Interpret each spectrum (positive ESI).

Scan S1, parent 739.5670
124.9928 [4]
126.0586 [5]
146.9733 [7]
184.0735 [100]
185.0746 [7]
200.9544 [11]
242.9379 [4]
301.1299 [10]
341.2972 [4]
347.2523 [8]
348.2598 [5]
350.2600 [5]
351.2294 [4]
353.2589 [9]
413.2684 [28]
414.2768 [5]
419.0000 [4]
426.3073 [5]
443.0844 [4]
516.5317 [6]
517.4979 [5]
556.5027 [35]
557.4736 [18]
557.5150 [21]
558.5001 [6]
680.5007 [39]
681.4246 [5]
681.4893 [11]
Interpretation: The ion is C40H81N2NaO6P+. This scan alone may not settle the call. RT 7.4 min.
Peak assignments: 681.4893 C36H71N2NaO6P+ loss of C4H10; 680.5007 C37H72NNaO6P+ loss of C3H9N; 426.3073 C22H46NNaO3P+

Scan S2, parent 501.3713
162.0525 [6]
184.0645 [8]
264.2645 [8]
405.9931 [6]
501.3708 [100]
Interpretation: Best ion formula, uncertain: C32H51O4+. What was isolated is the M+2 isotope of that ion. RT 7.2 min.

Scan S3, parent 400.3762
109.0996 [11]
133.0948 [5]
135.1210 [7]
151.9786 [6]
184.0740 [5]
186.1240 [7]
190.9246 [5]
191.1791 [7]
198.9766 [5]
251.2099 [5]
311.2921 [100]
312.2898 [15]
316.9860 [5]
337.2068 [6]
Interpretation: Formula candidates: C24H50NO3+ 0.63. The first would be C24H49NO3 as [M+H]+. If C24H50NO3+: assigned ions: 312.2898 C19H38NO2+, 311.2921 C20H39O2+, 191.1791 C14H23+, 109.0996 C8H13+. RT 6.5 min.

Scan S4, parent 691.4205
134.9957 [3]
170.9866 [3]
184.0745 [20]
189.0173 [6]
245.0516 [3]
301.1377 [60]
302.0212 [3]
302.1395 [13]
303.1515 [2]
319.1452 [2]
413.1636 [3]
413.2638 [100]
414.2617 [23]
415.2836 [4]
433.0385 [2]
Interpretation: C40H60NaO8+; most likely C40H60O8 as [M+Na]+. No structure assigned. RT 6.3 min.
Peak assignments: 413.2638 C24H38NaO4+; 301.1377 C16H22NaO4+

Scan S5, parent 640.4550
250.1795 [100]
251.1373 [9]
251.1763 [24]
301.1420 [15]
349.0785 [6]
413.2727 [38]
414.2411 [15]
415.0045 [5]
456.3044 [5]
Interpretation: Formula candidates: C32H67NO9P+ 0.11. RT 4.8 min.

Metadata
Instrument: maXis
Run type: blank
Method: positive mode LC-MS/MS, maXis
Dataset: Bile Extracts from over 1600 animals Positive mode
Keywords: Bile Acids, Animals, Bile Salts
